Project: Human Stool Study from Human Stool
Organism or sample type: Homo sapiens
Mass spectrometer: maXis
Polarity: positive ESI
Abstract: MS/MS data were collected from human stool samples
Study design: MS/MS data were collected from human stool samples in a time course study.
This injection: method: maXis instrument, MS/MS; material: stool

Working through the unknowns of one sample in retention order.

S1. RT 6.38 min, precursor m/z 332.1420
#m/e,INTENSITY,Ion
107.0509,0.06,C4H8FO2+
171.0915,0.09,
172.0957,0.10,C8H14NO3+
173.1069,0.08,C11H13N2+
184.0957,0.13,C9H14NO3+
188.1119,0.05,
197.0919,0.06,C9H13N2O3+
198.1007,0.48,C9H14N2O3+•
199.1064,0.09,
203.0592,0.05,
205.0777,0.33,C11H10FN2O+
212.1151,0.07,
215.0621,0.23,C12H8FN2O+
216.0696,0.30,
217.0787,1.00,C12H10FN2O+
218.0789,0.14,
219.0760,0.06,C11H11N2O3+
231.0815,0.22,C14H12FO2+
232.0860,0.07,
235.1439,0.06,
299.1572,0.06,
332.1423,0.21,C17H19FN3O3+ precursor
Best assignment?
Ion formula probably C17H19FN3O3+. (p = 0.56)

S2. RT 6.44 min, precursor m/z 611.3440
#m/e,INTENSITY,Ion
108.0813,0.09,C7H10N+
126.0902,0.04,
136.1121,0.02,
148.0765,0.06,C9H10NO+
149.0789,0.02,
150.0910,0.40,C9H12NO+
151.0931,0.05,
166.0854,0.20,C9H12NO2+
167.0899,0.05,
168.1017,1.00,C9H14NO2+
169.1042,0.13,
170.1058,0.02,
180.1011,0.05,C10H14NO2+
233.1642,0.06,C14H21N2O+
273.1582,0.04,C16H21N2O2+
275.1745,0.46,C16H23N2O2+
276.1768,0.09,
277.1580,0.02,
291.1695,0.06,C16H23N2O3+
293.1851,0.68,C16H25N2O3+
294.1876,0.10,
611.3440,0.03,C33H47N4O7+ precursor
What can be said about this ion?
Ion formula probably C33H47N4O7+. Class: Tetrapyrroles and derivatives. (p = 0.85)

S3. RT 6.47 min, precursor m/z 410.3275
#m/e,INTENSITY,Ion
107.0840,0.11,
109.1002,0.11,C8H13+
135.1159,0.12,C10H15+
147.1160,0.20,C11H15+
149.1335,0.10,C11H17+
161.1318,0.14,C12H17+
163.1482,0.12,C12H19+
201.1657,0.11,
211.1449,0.12,
215.1790,0.13,C16H23+
221.1534,0.10,C14H21O2+
247.1684,0.17,
261.1819,0.10,
311.2737,0.11,C23H35+ (CH9NO4 lost)
321.2554,0.11,C24H33+ (H11NO4 lost)
339.2686,0.12,C24H35O+ (H9NO3 lost)
357.2775,1.00,C24H37O2+ (2 H2O + NH3 lost)
358.2826,0.24,
374.3057,0.55,C24H40NO2+ (2 H2O lost)
375.3055,0.16,
392.3149,0.26,C24H42NO3+ (H2O lost)
393.3150,0.14,
Best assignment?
Composition C24H44NO4+; not identified further. A better scan would help confirm this. (p = 0.97)

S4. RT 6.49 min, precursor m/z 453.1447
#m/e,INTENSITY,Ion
165.0699,0.02,
168.0804,0.11,C12H10N+
169.0660,0.04,C12H9O+
177.0669,0.02,
178.0657,0.07,C13H8N+
179.0664,0.02,
193.0758,0.03,
194.0726,0.28,
195.0891,0.15,
196.0758,0.29,C13H10NO+
197.0779,0.04,
203.0580,0.02,
205.0757,0.20,C14H9N2+
206.0600,0.14,C14H8NO+
207.0666,0.07,C12H7N4+
208.0631,0.05,
221.0698,0.03,
222.0779,0.11,
223.0869,1.00,
224.0889,0.16,
251.0932,0.30,
252.0952,0.05,
What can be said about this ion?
[M+H]+ of C22H21ClN6O3; a weak lead is CCCCc1nc(Cl)c(C(=O)O)n1Cc1ccc(-c2ccc(O)cc2-c2nn[nH]n2)cc1 or something close to it. Class: Benzene and substituted derivatives. (p = 0.52).
Ranked candidates for C22H21ClN6O3 [M+H]+: CCCCc1nc(Cl)c(C(=O)O)n1Cc1ccc(-c2ccccc2-c2nn[nH]n2)c(O)c1 (in silico): 0.09 | CCCCc1nc(Cl)c(C(=O)O)n1Cc1ccc(-c2ccc(O)cc2-c2nn[nH]n2)cc1: 0.08 | CCCCc1nc(Cl)c(C(=O)O)n1Cc1ccc(-c2cc(O)ccc2-c2nn[nH]n2)cc1 (in silico): 0.04 | not listed: 0.79

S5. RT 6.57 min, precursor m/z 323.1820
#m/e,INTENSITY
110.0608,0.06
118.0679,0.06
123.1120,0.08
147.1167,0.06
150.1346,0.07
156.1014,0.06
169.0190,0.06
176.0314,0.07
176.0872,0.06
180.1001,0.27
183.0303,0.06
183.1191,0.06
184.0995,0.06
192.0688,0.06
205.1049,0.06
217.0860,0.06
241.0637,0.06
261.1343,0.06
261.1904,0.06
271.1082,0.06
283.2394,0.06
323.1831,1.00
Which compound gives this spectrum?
Ion formula probably C16H28NaO5+. This ion alone may not settle the call.

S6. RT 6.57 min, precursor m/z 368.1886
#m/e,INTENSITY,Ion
105.0707,0.08,C8H9+
107.0849,0.07,C8H11+
116.0696,0.11,C5H10NO2+
117.0695,0.12,C9H9+
119.0840,0.10,
129.0682,0.08,
131.0157,0.09,C5H7O2S+
131.0830,0.12,
132.0106,1.00,C4H6NO2S+
133.0114,0.10,
137.0383,0.08,
158.0248,0.08,
160.0413,0.08,
161.1332,0.14,C12H17+
192.0304,0.08,C9H6NO4+
262.1596,0.28,C19H20N+
304.1758,0.14,
308.1678,0.35,C17H26NO2S+ (C2H4O2 lost)
309.1689,0.11,
322.1834,0.49,C18H28NO2S+ (CH2O2 lost)
323.1846,0.11,
368.1852,0.14,C19H30NO4S+ precursor
Annotation?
Ion C19H30NO4S+, likely [M+H]+ of C19H29NO4S; structure open. (p = 0.87)

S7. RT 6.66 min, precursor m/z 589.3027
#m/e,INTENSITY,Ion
123.1132,0.35,
168.0949,0.26,
180.1016,1.00,C10H14NO2+
195.1223,0.29,C8H19O5+
285.1483,0.40,C18H21O3+
289.1523,0.31,
297.1179,0.25,C12H17N4O5+
299.1391,0.30,C17H19N2O3+
300.1449,0.26,C14H22NO6+
300.1775,0.29,C13H24N4O4+•
301.1588,0.36,C22H21O+
303.1685,0.32,
338.1580,0.33,
343.1649,0.35,C19H23N2O4+
344.1695,0.34,C14H24N4O6+•
345.1740,0.27,C23H23NO2+•
466.1493,0.45,
466.2371,0.47,C31H32NO3+
467.1533,0.35,
520.2456,0.25,C29H34N3O6+ (C4H7N lost)
573.3519,0.30,
574.2274,0.29,
Which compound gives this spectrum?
Ion formula probably C33H41N4O6+. Class: Tetrapyrroles and derivatives. (p = 0.53).
Ranked candidates for C33H40N4O6 [M+H]+: C=CC1=C(C)C(CC2=NC(=Cc3[nH]c(CC4NC(=O)C(C)=C4CC)c(C)c3CCC(=O)O)C(CCC(=O)O)=C2C)NC1=O: 0.21 | CCC1=C(C)C(=Cc2[nH]c(Cc3[nH]c(C=C4NC(=O)C(C)=C4CC)c(C)c3CCC(=O)O)c(CCC(=O)O)c2C)NC1=O: 0.11 | not listed: 0.68

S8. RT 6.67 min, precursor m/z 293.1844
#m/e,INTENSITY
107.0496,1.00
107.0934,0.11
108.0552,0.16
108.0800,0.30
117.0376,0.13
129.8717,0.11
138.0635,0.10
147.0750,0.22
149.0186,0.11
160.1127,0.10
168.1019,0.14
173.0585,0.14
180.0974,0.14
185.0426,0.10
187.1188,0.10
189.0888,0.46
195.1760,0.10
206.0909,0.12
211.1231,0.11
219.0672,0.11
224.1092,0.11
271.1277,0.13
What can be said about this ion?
Ion formula probably C16H25N2O3+. A better scan would help confirm this. Much of the strong signal is not assigned to this ion.

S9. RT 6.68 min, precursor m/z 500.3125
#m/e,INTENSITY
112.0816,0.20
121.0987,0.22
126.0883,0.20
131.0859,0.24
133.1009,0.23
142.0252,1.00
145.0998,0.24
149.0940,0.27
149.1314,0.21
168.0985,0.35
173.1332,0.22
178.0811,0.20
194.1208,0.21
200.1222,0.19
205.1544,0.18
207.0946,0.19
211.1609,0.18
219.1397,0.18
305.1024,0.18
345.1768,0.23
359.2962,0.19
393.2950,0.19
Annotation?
Fragments with one fitting formula: 173.1332 C13H17+, 133.1009 C10H13+, 131.0859 C10H11+. Formula: undetermined. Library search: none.

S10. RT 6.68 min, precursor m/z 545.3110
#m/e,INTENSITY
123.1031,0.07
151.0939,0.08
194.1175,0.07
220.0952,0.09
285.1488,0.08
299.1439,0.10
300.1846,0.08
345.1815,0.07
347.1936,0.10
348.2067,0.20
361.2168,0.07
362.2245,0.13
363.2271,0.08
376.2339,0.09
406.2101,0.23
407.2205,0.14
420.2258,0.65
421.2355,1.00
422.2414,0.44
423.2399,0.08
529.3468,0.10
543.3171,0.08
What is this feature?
Formula: undetermined. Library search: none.

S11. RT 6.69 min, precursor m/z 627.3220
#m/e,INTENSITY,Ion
108.0844,0.13,
126.0889,0.24,
148.0736,0.25,
150.0902,0.32,
166.0625,0.21,C9H10O3+•
168.1029,0.29,C9H14NO2+
180.1002,0.22,
210.0572,0.35,C10H12NO2S+
210.1058,0.13,C10H16N3S+
211.0579,0.14,
233.1606,0.18,C9H21N4O3+
275.1729,1.00,
276.1803,0.33,C13H26NO5+
291.1555,0.17,C12H23N2O6+
293.1272,0.14,
293.1863,0.26,C16H25N2O3+
301.1563,0.18,
335.1438,0.33,
377.1510,0.13,
500.2214,0.13,C26H34N3O5S+
505.1974,0.15,
627.3138,0.17,
Which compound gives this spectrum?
Ion C33H47N4O6S+, likely [M+H]+ of C33H46N4O6S; structure open. A better scan would help confirm this. (p = 0.75)

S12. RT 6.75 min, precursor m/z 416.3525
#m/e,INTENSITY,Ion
114.0940,0.06,
121.1024,0.05,
124.1141,0.07,
126.1294,0.04,
145.1010,0.05,C11H13+
147.1149,0.06,
151.1078,0.04,
159.1151,0.04,
161.1317,0.29,C12H17+
162.1335,0.05,
169.1075,0.04,
180.1015,0.06,C10H14NO2+
230.1210,0.05,
255.2110,0.17,C19H27+
256.2139,0.06,
273.2216,0.30,C19H29O+
274.2232,0.05,
283.1394,0.04,
398.3406,0.19,C27H44NO+ (H2O lost)
399.3506,0.08,C27H45NO+•
414.3364,0.07,
416.3526,1.00,C27H46NO2+ precursor
Annotation?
[M+H]+ of C27H45NO2, probably Tomatidine, CC1CCC2(NC1)OC1CC3C4CCC5CC(O)CCC5(C)C4CCC3(C)C1C2C. Class: Steroids and steroid derivatives. (p = 0.86).
Ranked candidates for C27H45NO2 [M+H]+: Tomatidine, CC1CCC2(NC1)OC1CC3C4CCC5CC(O)CCC5(C)C4CCC3(C)C1C2C: 0.86 | not listed: 0.14

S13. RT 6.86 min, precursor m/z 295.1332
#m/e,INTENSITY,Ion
103.0545,0.09,C8H7+
105.0709,0.09,C8H9+
107.0493,0.87,C7H7O+
108.0818,0.13,
110.0740,0.07,
119.0818,0.13,
121.0642,1.00,C8H9O+
121.0951,0.10,
129.0734,0.09,
129.1005,0.08,
133.0678,0.20,
142.0414,0.08,
145.0650,0.15,C10H9O+
147.0817,0.30,
149.0605,0.18,C9H9O2+
151.1153,0.07,
155.0610,0.08,
159.0845,0.11,
168.0969,0.07,
171.0824,0.15,
182.0689,0.08,
191.0962,0.07,
Which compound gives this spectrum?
Ion formula probably C19H19O3+. (p = 0.89)

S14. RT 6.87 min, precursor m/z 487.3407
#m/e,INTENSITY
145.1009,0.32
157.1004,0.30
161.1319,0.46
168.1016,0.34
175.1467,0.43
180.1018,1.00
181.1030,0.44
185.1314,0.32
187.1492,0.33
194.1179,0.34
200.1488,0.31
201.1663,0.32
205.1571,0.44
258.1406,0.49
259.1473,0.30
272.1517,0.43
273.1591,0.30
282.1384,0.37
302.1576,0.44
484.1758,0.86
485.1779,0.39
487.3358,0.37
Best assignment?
Ion formula probably C30H47O5+. A better scan would help confirm this. Much of the strong signal is not assigned to this ion.

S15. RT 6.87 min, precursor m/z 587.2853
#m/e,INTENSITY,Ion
155.0694,0.29,C8H11O3+
156.0732,0.29,
168.0983,0.25,C4H14N3O4+
173.0770,0.23,
177.0659,0.31,C9H9N2O2+
178.0749,0.34,C9H10N2O2+•
180.1039,0.67,
192.0776,0.35,C9H10N3O2+
193.0888,0.30,C14H11N+•
202.0853,0.34,C12H12NO2+
206.0921,0.34,C10H12N3O2+
249.1176,0.26,C8H17N4O5+
299.1361,1.00,C12H19N4O5+
300.1368,0.28,
327.1649,0.23,C14H23N4O5+
345.1822,0.33,C19H25N2O4+
369.1260,0.36,C23H17N2O3+
464.2186,0.26,
466.2363,0.31,
569.2651,0.28,
571.2988,0.22,
587.2856,0.66,C33H39N4O6+ precursor
Annotation?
Ion formula probably C33H39N4O6+. A better scan would help confirm this. (p = 0.76).
Ranked candidates for C33H38N4O6 [M+H]+: CC=C1C(=Cc2[nH]c(C=c3[nH]c(=CC4=NC(=O)C(CC)=C4C)c(C)c3CCC(=O)O)c(CCC(=O)O)c2C)N=C(O)C1C: 0.10 | CCC1=C(C)C(C=c2[nH]c(=Cc3[nH]c(C=C4NC(=O)C(C)=C4CC)c(C)c3CCC(=O)O)c(CCC(=O)O)c2C)=NC1=O: 0.08 | not listed: 0.82

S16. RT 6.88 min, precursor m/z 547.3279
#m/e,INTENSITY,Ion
126.0877,0.02,
178.0843,0.02,
180.1012,0.03,
244.1514,0.01,
255.1479,0.40,C16H19N2O+
256.1518,0.09,
257.1601,0.02,
271.1423,0.05,C16H19N2O2+
299.1718,0.02,
300.1783,0.02,
362.2235,0.04,
363.2299,0.02,
377.2470,0.01,
404.2300,0.02,
422.1642,0.02,
422.2438,1.00,C25H32N3O3+
423.2458,0.31,
424.2522,0.06,
426.2667,0.01,
545.2941,0.02,
545.3486,0.02,
547.3275,0.22,C32H43N4O4+ precursor
Which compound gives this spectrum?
Ion C32H43N4O4+, likely [M+H]+ of C32H42N4O4; structure open. Class: Tetrapyrroles and derivatives. (p = 0.79)

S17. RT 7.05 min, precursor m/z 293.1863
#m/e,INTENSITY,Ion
107.0771,0.10,
108.0817,0.41,C7H10N+
109.0874,0.09,
114.0659,0.11,
116.0145,0.09,
135.0951,0.10,
145.0973,0.09,C6H13N2O2+
149.0676,0.10,
150.0928,0.14,
168.1022,1.00,C9H14NO2+
169.1076,0.26,
178.0604,0.10,
193.1105,0.09,
197.1365,0.09,
202.0226,0.11,
206.0572,0.09,
207.0628,0.09,
233.1654,0.18,C14H21N2O+ (C2H4O2 lost)
244.1519,0.09,
249.0149,0.10,
252.1425,0.11,
275.2105,0.10,
Annotation?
Ion C16H25N2O3+, likely [M+H]+ of C16H24N2O3; structure open. (p = 0.78)

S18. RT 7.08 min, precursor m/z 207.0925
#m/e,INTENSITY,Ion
105.9471,0.09,
115.9654,0.09,
121.0523,0.09,
140.0510,0.13,
141.0556,0.09,
151.0580,0.18,
152.0620,0.28,C12H8+•
153.0673,0.14,
163.0539,0.14,C13H7+ (CH4N2 lost)
164.0557,0.10,
165.0680,0.20,
166.0670,0.14,
167.0689,0.16,
169.0655,0.27,
178.0678,0.17,
180.0816,0.84,C13H10N+ (HCN lost)
181.0839,0.22,
190.0652,1.00,C14H8N+ (NH3 lost)
191.0733,0.71,C14H9N+•
192.0685,0.43,C13H8N2+•
205.0785,0.54,
207.0911,0.69,C14H11N2+ precursor
Annotation?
Ion formula probably C14H11N2+. This spectrum alone may not be enough to confirm it. (p = 0.81)

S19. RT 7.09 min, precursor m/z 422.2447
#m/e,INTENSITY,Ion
108.0806,0.06,C7H10N+
109.0808,0.04,
126.0882,0.04,
130.0652,1.00,C9H8N+
131.0679,0.16,
150.0906,0.08,C9H12NO+
168.1024,0.40,C9H14NO2+
169.1060,0.06,
171.0702,0.14,
180.1026,0.38,C10H14NO2+
190.0627,0.05,
192.0770,0.09,C9H10N3O2+
206.0853,0.09,
207.0919,0.62,C14H11N2+
208.0930,0.10,
233.1664,0.05,C14H21N2O+
241.0826,0.04,
275.1743,0.06,C16H23N2O2+
293.1842,0.10,C16H25N2O3+
294.1935,0.06,
295.1445,0.04,C18H19N2O2+
377.1510,0.05,
Best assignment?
Ion formula probably C25H32N3O3+. (p = 0.68)

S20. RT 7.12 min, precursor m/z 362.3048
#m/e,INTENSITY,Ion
91.0557,0.22,
95.0878,0.03,
97.0633,0.04,
119.0869,0.05,
140.0420,0.03,
161.1358,0.05,
185.1412,0.04,
187.1517,0.03,
188.0993,0.03,
197.1055,0.04,
208.2040,0.05,
243.0727,0.03,
251.1211,0.03,
265.2007,0.04,
270.2423,0.99,C16H32NO2+ (C7H8 lost)
270.2938,0.04,
271.2450,0.11,
272.2438,0.08,
284.0799,0.03,
329.1767,0.03,
350.6719,0.03,
362.3039,1.00,C23H40NO2+ precursor
Annotation?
Composition C23H40NO2+; not identified further. A better scan would help confirm this. (p = 0.95)

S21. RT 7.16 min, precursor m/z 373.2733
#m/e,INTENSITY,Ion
95.0854,0.22,C7H11+
107.0856,0.37,C8H11+
109.1015,0.22,C8H13+
121.1011,0.35,C9H13+
123.1182,0.24,
133.1001,0.21,C10H13+
135.1174,0.79,C10H15+
147.1168,0.27,C11H15+
149.1331,0.75,C11H17+
159.1171,0.20,C12H15+
161.1298,0.35,
163.1475,0.47,C12H19+
177.1269,0.20,C12H17O+
177.1627,0.25,C13H21+
181.1205,0.28,
189.1627,0.27,C14H21+
195.1371,0.60,C12H19O2+
203.1783,0.23,C15H23+
249.1840,0.24,C16H25O2+
263.1987,0.21,C17H27O2+
355.2604,0.19,C24H35O2+ (H2O lost)
359.2935,1.00,
What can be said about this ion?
Composition C24H37O3+; not identified further. Class: Steroids and steroid derivatives. (p = 0.93)

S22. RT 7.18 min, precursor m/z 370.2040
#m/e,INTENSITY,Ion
100.0220,0.08,C4H6NS+
105.0680,0.13,
109.1013,0.08,C8H13+
119.0855,0.10,C9H11+
121.1020,0.10,C9H13+
131.0174,0.08,
132.0109,1.00,C4H6NO2S+
134.0079,0.11,
135.1180,0.11,
146.0285,0.18,
147.1140,0.09,
160.0414,0.11,
179.1031,0.12,
189.1600,0.14,
192.0328,0.15,C6H10NO4S+
206.1872,0.08,
221.1379,0.17,
264.1771,0.52,C16H26NS+
310.1815,0.42,C17H28NO2S+ (C2H4O2 lost)
324.1949,0.25,
325.2007,0.07,
370.2018,0.26,C19H32NO4S+ precursor
What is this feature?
Ion formula probably C19H32NO4S+. (p = 0.62)
